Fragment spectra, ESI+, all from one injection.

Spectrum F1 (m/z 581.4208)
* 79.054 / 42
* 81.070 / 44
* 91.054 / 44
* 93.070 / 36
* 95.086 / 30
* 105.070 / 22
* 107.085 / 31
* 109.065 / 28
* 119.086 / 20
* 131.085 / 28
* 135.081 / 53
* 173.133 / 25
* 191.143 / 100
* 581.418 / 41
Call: Ranked ion formulas (unconfirmed): C37H57O5+ 0.89. Under C37H57O5+: main product ions: 191.143 C13H19O+, 173.133 C13H17+, 135.081 C9H11O+, 131.085 C10H11+, 119.086 C9H11+, 109.065 C7H9O+, 107.085 C8H11+, 105.070 C8H9+, 95.086 C7H11+, 93.070 C7H9+, 91.054 C7H7+, 81.070 C6H9+, 79.054 C6H7+. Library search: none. Retention time: 11.3 min.

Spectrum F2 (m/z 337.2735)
* 79.055 / 5 = C6H7+
* 81.034 / 6 = C5H5O+
* 81.070 / 12 = C6H9+
* 83.086 / 5 = C6H11+
* 91.054 / 4 = C7H7+
* 93.070 / 6 = C7H9+
* 95.049 / 100 = C6H7O+
* 95.086 / 8 = C7H11+
* 105.070 / 4 = C8H9+
* 109.101 / 4
* 119.086 / 4
* 121.101 / 3
* 277.253 / 64 = C19H33O+ (loss of C2H4O2)
* 296.266 / 4
Call: Tentative composition C21H37O3+. Retention time: 11.0 min.

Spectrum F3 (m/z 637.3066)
* 83.049 / 34 = C5H7O+
* 141.070 / 14 = C11H9+
* 147.117 / 45 = C11H15+
* 159.080 / 10 = C11H11O+
* 239.047 / 12 = C11H12O4P+
* 337.023 / 73 = C11H15O8P2+
* 393.086 / 21 = C15H23O8P2+
* 469.122 / 16
* 525.177 / 35
* 530.458 / 9
* 559.235 / 19
* 581.242 / 100 = C29H43O8P2+ (loss of C4H8)
* 619.251 / 10
* 637.304 / 31 = C33H51O8P2+ (precursor)
Call: Tentatively CC(C)(C)c1ccc(OP2(=O)OCC3(CO2)COP(=O)(Oc2ccc(C(C)(C)C)cc2C(C)(C)C)OC3)c(C(C)(C)C)c1 (C33H50O8P2, [M+H]+). Retention time: 11.7 min.
Possible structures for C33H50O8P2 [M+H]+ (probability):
  0.62 CC(C)(C)c1ccc(OP2(=O)OCC3(CO2)COP(=O)(Oc2ccc(C(C)(C)C)cc2C(C)(C)C)OC3)c(C(C)(C)C)c1
  0.38 not listed

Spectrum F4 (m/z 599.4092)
* 79.054 / 12 = C6H7+
* 81.070 / 48 = C6H9+
* 83.086 / 8 = C6H11+
* 93.070 / 21 = C7H9+
* 95.085 / 61 = C7H11+
* 97.065 / 49 = C6H9O+
* 105.070 / 12 = C8H9+
* 107.085 / 15 = C8H11+
* 109.101 / 19 = C8H13+
* 113.096 / 56 = C7H13O+
* 119.085 / 10 = C9H11+
* 121.101 / 11
* 133.101 / 12 = C10H13+
* 155.107 / 100 = C9H15O2+
Call: Tentative composition C40H55O4+. Retention time: 12.4 min.

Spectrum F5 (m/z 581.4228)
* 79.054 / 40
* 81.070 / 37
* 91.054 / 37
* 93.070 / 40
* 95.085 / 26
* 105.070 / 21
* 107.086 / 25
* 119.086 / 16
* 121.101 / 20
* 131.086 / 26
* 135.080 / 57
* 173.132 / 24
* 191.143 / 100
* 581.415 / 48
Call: Small ions: 173.132 C13H17+, 135.080 C9H11O+, 131.086 C10H11+, 119.086 C9H11+, 107.086 C8H11+, 105.070 C8H9+, 95.085 C7H11+, 93.070 C7H9+, 91.054 C7H7+, 81.070 C6H9+, 79.054 C6H7+. Possible markers: 91.054 (benzyl or tropylium). Formula: undetermined. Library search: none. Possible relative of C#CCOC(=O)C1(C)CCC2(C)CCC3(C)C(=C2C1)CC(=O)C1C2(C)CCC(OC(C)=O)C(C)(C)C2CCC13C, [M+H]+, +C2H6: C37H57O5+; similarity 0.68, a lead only. Retention time: 11.3 min.

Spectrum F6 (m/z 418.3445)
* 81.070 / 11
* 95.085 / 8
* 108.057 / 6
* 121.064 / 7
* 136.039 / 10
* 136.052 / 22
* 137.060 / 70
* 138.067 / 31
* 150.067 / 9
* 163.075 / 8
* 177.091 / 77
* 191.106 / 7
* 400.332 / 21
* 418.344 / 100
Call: Small ions: 95.085 C7H11+, 81.070 C6H9+. Ranked ion formulas (unconfirmed): C23H49NO3P+ 0.21. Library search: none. Retention time: 12.0 min.

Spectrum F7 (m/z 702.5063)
* 71.086 / 8 = C5H11+
* 79.054 / 18 = C6H7+
* 81.070 / 21 = C6H9+
* 83.086 / 12 = C6H11+
* 85.101 / 9 = C6H13+
* 91.054 / 7 = C7H7+
* 93.070 / 18 = C7H9+
* 95.085 / 22 = C7H11+
* 109.101 / 12 = C8H13+
* 121.101 / 7
* 133.101 / 6 = C10H13+
* 308.848 / 7
* 573.487 / 100 = C37H65O4+
* 620.251 / 7
Call: [M+NH4]+ of C38H69O8P; a weak lead is CCC=CCC=CCC=CCCCCCCCC(=O)OC(COC(=O)CCCCCCCCCCCCCCC)COP(=O)(O)OC or something close to it. Likely class: Glycerophospholipids. Retention time: 13.1 min.
Possible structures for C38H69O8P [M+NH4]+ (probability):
  0.59 CCC=CCC=CCC=CCCCCCCCC(=O)OC(COC(=O)CCCCCCCCCCCCCCC)COP(=O)(O)OC
  0.04 CCC=CCC=CCC=CCCCCCCCC(=O)OCC(COP(=O)(O)OC)OC(=O)CCCCCCCCCCCCCCC (in silico)
  0.37 not listed

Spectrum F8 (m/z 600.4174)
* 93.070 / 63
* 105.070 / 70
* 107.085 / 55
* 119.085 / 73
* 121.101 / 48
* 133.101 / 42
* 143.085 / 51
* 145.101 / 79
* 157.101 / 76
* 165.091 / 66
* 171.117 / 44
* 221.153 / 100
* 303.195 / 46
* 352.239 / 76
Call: Small ions: 171.117 C13H15+, 157.101 C12H13+, 145.101 C11H13+, 143.085 C11H11+, 133.101 C10H13+, 119.085 C9H11+, 107.085 C8H11+, 105.070 C8H9+, 93.070 C7H9+. Ranked ion formulas (unconfirmed): C36H59NO4P+ 0.22. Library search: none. Retention time: 11.3 min.

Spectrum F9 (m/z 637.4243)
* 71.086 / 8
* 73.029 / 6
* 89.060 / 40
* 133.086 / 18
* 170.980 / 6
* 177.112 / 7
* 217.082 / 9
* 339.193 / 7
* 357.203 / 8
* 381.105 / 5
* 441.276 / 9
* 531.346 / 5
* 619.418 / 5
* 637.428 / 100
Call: Small ions: 133.086 C6H13O3+, 89.060 C4H9O2+, 73.029 C3H5O2+, 71.086 C5H11+. Possible markers: 133.086 (polyethylene glycol unit), 89.060 (polyethylene glycol unit). Formula: undetermined. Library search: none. Retention time: 12.9 min.

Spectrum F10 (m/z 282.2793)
* 81.070 / 31 = C6H9+
* 83.086 / 49 = C6H11+
* 93.070 / 16 = C7H9+
* 95.086 / 29 = C7H11+
* 97.065 / 15 = C6H9O+
* 97.101 / 40 = C7H13+
* 100.076 / 15 = C5H10NO+
* 109.101 / 17 = C8H13+
* 111.117 / 18 = C8H15+
* 121.101 / 19
* 135.117 / 19
* 247.242 / 33 = C18H31+ (loss of H2O + NH3)
* 265.252 / 26 = C18H33O+ (loss of NH3)
* 282.279 / 100 = C18H36NO+ (precursor)
Call: A weak lead: FA 18:1 amide, C18H35NO, [M+H]+. Retention time: 11.2 min.

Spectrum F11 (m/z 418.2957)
* 81.070 / 13 = C6H9+
* 83.086 / 13 = C6H11+
* 95.086 / 13 = C7H11+
* 97.101 / 9 = C7H13+
* 109.101 / 9 = C8H13+
* 136.039 / 43 = C7H6NO2+
* 136.051 / 15 = C8H8O2+•
* 137.060 / 39 = C8H9O2+
* 138.067 / 18 = C8H10O2+•
* 152.034 / 12 = C7H6NO3+
* 154.050 / 15 = C7H8NO3+
* 177.091 / 40 = C11H13O2+
* 400.333 / 100
* 418.295 / 39 = C25H40NO4+ (precursor)
Call: Ion C25H40NO4+, likely [M+H]+ of C25H39NO4; structure open. This scan alone may not settle the call. Retention time: 11.7 min.

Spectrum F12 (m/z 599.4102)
* 79.054 / 19 = C6H7+
* 81.070 / 67 = C6H9+
* 91.054 / 22 = C7H7+
* 93.070 / 34 = C7H9+
* 95.086 / 66 = C7H11+
* 107.085 / 22 = C8H11+
* 109.101 / 22 = C8H13+
* 119.085 / 27 = C9H11+
* 121.101 / 26
* 133.101 / 20 = C10H13+
* 147.080 / 27 = C10H11O+
* 165.091 / 53 = C10H13O2+
* 221.154 / 100 = C14H21O2+
* 599.406 / 43 = C40H55O4+ (precursor)
Call: Tentative composition C40H55O4+. Retention time: 12.8 min.

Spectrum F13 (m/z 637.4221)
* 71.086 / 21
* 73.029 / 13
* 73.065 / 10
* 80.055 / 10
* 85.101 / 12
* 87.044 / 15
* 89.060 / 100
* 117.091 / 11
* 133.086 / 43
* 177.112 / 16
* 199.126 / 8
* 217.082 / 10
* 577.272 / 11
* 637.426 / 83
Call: Small ions: 133.086 C6H13O3+, 117.091 C6H13O2+, 89.060 C4H9O2+, 87.044 C4H7O2+, 85.101 C6H13+, 73.065 C4H9O+, 73.029 C3H5O2+, 71.086 C5H11+. Possible markers: 133.086 (polyethylene glycol unit), 89.060 (polyethylene glycol unit). Formula: undetermined. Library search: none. Retention time: 12.9 min.

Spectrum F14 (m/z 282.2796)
* 71.086 / 18 = C5H11+
* 81.070 / 28 = C6H9+
* 83.086 / 55 = C6H11+
* 95.086 / 33 = C7H11+
* 97.101 / 42 = C7H13+
* 107.086 / 19 = C8H11+
* 109.101 / 17 = C8H13+
* 111.080 / 20 = C7H11O+
* 111.117 / 23 = C8H15+
* 135.117 / 24
* 149.133 / 20 = C11H17+
* 247.242 / 38 = C18H31+ (loss of H2O + NH3)
* 265.253 / 30 = C18H33O+ (loss of NH3)
* 282.279 / 100 = C18H36NO+ (precursor)
Call: A weak lead: FA 18:1 amide, C18H35NO, [M+H]+. Retention time: 13.0 min.

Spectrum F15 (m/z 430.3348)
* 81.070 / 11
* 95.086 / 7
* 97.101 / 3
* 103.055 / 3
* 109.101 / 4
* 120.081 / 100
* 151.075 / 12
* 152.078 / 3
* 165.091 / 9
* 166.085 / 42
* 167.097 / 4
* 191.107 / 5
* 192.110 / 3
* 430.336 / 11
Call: Small ions: 165.091 C10H13O2+, 151.075 C9H11O2+, 120.081 C8H10N+, 95.086 C7H11+, 81.070 C6H9+. Possible markers: 120.081 (phenylalanine immonium). Formula: undetermined. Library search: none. Retention time: 11.6 min.

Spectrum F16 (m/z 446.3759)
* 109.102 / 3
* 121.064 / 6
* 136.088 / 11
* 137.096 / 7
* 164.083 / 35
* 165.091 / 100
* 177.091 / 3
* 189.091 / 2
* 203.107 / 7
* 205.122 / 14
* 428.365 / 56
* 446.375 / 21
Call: Neutral losses: H2O to 428.365. Small ions: 165.091 C10H13O2+, 137.096 C9H13O+, 121.064 C8H9O+. Ranked ion formulas (unconfirmed): C25H53NO3P+ 0.23; C27H48N3O2+ 0.17. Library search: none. Retention time: 13.0 min.

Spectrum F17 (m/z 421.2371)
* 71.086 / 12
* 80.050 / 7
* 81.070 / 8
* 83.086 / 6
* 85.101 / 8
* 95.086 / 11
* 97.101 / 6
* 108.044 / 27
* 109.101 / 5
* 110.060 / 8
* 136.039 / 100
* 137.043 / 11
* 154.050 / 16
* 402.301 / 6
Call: Small ions: 154.050 C7H8NO3+, 110.060 C6H8NO+, 109.101 C8H13+, 108.044 C6H6NO+, 97.101 C7H13+, 95.086 C7H11+, 85.101 C6H13+, 83.086 C6H11+, 81.070 C6H9+, 80.050 C5H6N+, 71.086 C5H11+. Ranked ion formulas (unconfirmed): C19H37N2O6S+ 0.23. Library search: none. Retention time: 12.6 min.

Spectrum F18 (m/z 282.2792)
* 71.086 / 23 = C5H11+
* 81.070 / 30 = C6H9+
* 83.086 / 52 = C6H11+
* 95.085 / 38 = C7H11+
* 97.101 / 39 = C7H13+
* 100.076 / 19 = C5H10NO+
* 109.101 / 20 = C8H13+
* 111.117 / 23 = C8H15+
* 114.091 / 19 = C6H12NO+
* 121.101 / 20
* 135.116 / 20
* 247.242 / 36 = C18H31+ (loss of H2O + NH3)
* 265.253 / 28 = C18H33O+ (loss of NH3)
* 282.279 / 100 = C18H36NO+ (precursor)
Call: A weak lead: FA 18:1 amide, C18H35NO, [M+H]+. Retention time: 12.5 min.

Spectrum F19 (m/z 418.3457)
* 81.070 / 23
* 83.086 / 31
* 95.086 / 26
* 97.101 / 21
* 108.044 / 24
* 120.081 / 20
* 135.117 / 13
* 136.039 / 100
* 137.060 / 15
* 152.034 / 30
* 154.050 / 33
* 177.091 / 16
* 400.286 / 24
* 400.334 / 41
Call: Neutral losses: H2O to 400.334. Small ions: 154.050 C7H8NO3+, 137.060 C8H9O2+, 120.081 C8H10N+, 108.044 C6H6NO+, 97.101 C7H13+, 95.086 C7H11+, 83.086 C6H11+, 81.070 C6H9+. Possible markers: 120.081 (phenylalanine immonium). Formula: undetermined. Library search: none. Retention time: 11.7 min.

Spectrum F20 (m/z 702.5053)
* 71.086 / 10 = C5H11+
* 79.054 / 15 = C6H7+
* 81.070 / 24 = C6H9+
* 85.101 / 12 = C6H13+
* 91.054 / 12 = C7H7+
* 93.070 / 17 = C7H9+
* 95.086 / 34 = C7H11+
* 105.070 / 9 = C8H9+
* 107.085 / 12 = C8H11+
* 109.101 / 14 = C8H13+
* 121.101 / 12
* 135.117 / 10
* 184.074 / 8 = C5H15NO4P+
* 573.488 / 100 = C37H65O4+
Call: [M+NH4]+ of C38H69O8P; a weak lead is CCC=CCC=CCC=CCCCCCCCC(=O)OC(COC(=O)CCCCCCCCCCCCCCC)COP(=O)(O)OC or something close to it. Retention time: 13.1 min.
Possible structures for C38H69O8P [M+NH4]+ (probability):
  0.60 CCC=CCC=CCC=CCCCCCCCC(=O)OC(COC(=O)CCCCCCCCCCCCCCC)COP(=O)(O)OC
  0.04 CCC=CCC=CCC=CCCCCCCCC(=O)OCC(COP(=O)(O)OC)OC(=O)CCCCCCCCCCCCCCC (in silico)
  0.36 not listed

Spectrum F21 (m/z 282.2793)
* 71.086 / 16 = C5H11+
* 81.070 / 26 = C6H9+
* 83.086 / 42 = C6H11+
* 95.086 / 24 = C7H11+
* 97.101 / 49 = C7H13+
* 100.076 / 16 = C5H10NO+
* 109.101 / 18 = C8H13+
* 111.117 / 16 = C8H15+
* 114.091 / 16 = C6H12NO+
* 121.101 / 19
* 135.117 / 22
* 247.242 / 34 = C18H31+ (loss of H2O + NH3)
* 265.252 / 23 = C18H33O+ (loss of NH3)
* 282.279 / 100 = C18H36NO+ (precursor)
Call: A weak lead: FA 18:1 amide, C18H35NO, [M+H]+. Retention time: 12.0 min.

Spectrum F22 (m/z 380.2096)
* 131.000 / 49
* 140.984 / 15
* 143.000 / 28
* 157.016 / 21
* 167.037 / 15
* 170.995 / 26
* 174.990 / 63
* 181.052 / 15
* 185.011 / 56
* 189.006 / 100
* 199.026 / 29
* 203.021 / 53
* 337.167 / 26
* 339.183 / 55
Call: Likely metal adduct ion. Retention time: 11.7 min.

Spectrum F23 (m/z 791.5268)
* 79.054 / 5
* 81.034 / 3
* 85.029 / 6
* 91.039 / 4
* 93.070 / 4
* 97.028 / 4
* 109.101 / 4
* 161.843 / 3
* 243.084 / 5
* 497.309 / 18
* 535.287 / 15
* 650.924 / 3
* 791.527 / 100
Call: Small ions: 109.101 C8H13+, 97.028 C5H5O2+, 93.070 C7H9+, 91.039 C3H7O3+, 85.029 C4H5O2+, 81.034 C5H5O+, 79.054 C6H7+. Formula: undetermined. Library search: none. Retention time: 13.2 min.

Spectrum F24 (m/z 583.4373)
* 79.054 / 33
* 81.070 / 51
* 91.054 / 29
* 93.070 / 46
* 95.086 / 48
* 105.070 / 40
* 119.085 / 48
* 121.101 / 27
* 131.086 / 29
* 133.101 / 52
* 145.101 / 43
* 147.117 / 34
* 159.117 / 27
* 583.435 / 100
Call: Ranked ion formulas (unconfirmed): C37H59O5+ 0.83. Under C37H59O5+: fragments: 159.117 C12H15+, 147.117 C11H15+, 145.101 C11H13+, 133.101 C10H13+, 131.086 C10H11+, 119.085 C9H11+, 105.070 C8H9+, 95.086 C7H11+, 93.070 C7H9+, 91.054 C7H7+, 81.070 C6H9+, 79.054 C6H7+. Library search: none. Retention time: 10.9 min.

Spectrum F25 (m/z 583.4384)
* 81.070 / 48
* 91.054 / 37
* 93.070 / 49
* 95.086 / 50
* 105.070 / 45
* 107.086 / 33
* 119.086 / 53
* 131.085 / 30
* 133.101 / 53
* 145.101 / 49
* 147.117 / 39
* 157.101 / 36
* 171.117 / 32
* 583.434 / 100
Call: Small ions: 171.117 C13H15+, 157.101 C12H13+, 147.117 C11H15+, 145.101 C11H13+, 133.101 C10H13+, 131.085 C10H11+, 119.086 C9H11+, 107.086 C8H11+, 105.070 C8H9+, 95.086 C7H11+, 93.070 C7H9+, 91.054 C7H7+, 81.070 C6H9+. Possible markers: 91.054 (benzyl or tropylium). Formula: undetermined. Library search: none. Retention time: 11.0 min.

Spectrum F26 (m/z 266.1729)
* 81.070 / 7 = C6H9+
* 83.086 / 11 = C6H11+
* 93.070 / 5 = C7H9+
* 95.085 / 11 = C7H11+
* 97.101 / 7 = C7H13+
* 107.085 / 5 = C8H11+
* 109.101 / 7 = C8H13+
* 121.101 / 6
* 135.117 / 4
* 149.132 / 6 = C11H17+
* 210.922 / 4
* 220.906 / 9
* 247.242 / 5
* 266.173 / 100 = C13H25NNaO3+ (precursor)
Call: Tentative composition C13H25NNaO3+. This ion alone may not settle the call. Retention time: 12.1 min.

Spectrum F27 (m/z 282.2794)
* 71.086 / 19 = C5H11+
* 81.070 / 30 = C6H9+
* 83.086 / 55 = C6H11+
* 95.086 / 35 = C7H11+
* 97.101 / 47 = C7H13+
* 109.101 / 18 = C8H13+
* 111.117 / 22 = C8H15+
* 114.091 / 19 = C6H12NO+
* 121.101 / 22
* 135.117 / 23
* 149.132 / 22 = C11H17+
* 247.242 / 31 = C18H31+ (loss of H2O + NH3)
* 265.253 / 25 = C18H33O+ (loss of NH3)
* 282.279 / 100 = C18H36NO+ (precursor)
Call: A weak lead: FA 18:1 amide, C18H35NO, [M+H]+. Retention time: 11.7 min.

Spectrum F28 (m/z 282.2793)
* 71.086 / 16 = C5H11+
* 81.070 / 36 = C6H9+
* 83.086 / 50 = C6H11+
* 95.086 / 30 = C7H11+
* 97.101 / 48 = C7H13+
* 100.076 / 18 = C5H10NO+
* 109.101 / 20 = C8H13+
* 111.117 / 20 = C8H15+
* 114.091 / 16 = C6H12NO+
* 135.117 / 23
* 149.132 / 16 = C11H17+
* 247.241 / 30 = C18H31+ (loss of H2O + NH3)
* 265.253 / 24 = C18H33O+ (loss of NH3)
* 282.279 / 100 = C18H36NO+ (precursor)
Call: A weak lead: FA 18:1 amide, C18H35NO, [M+H]+. Retention time: 12.7 min.

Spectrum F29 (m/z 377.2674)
* 81.070 / 8 = C6H9+
* 93.070 / 5 = C7H9+
* 95.086 / 10 = C7H11+
* 109.101 / 5 = C8H13+
* 119.085 / 3 = C9H11+
* 121.102 / 6
* 123.116 / 3 = C9H15+
* 125.021 / 11
* 133.101 / 3 = C10H13+
* 313.205 / 14
* 317.246 / 6 = C21H33O2+ (loss of C2H4O2)
* 331.216 / 7
* 359.259 / 3 = C23H35O3+ (loss of H2O)
* 377.267 / 100 = C23H37O4+ (precursor)
Call: Tentative composition C23H37O4+. Retention time: 11.3 min.

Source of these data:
Organisms in the study include: Homo sapiens, Solanum lycopersicum
Instrument: Q Exactive
Preparation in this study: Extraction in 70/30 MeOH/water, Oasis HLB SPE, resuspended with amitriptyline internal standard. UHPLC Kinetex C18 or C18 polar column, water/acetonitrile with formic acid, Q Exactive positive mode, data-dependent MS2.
Sample: method: C18-polar chromatography, positive mode, Q Exactive; extract: 70/30 methanol/water, SPE; group: mixture percent fecal 1_fecal 2_tomato_serum: 20_20_40_20; material: mixture of extracts
Study: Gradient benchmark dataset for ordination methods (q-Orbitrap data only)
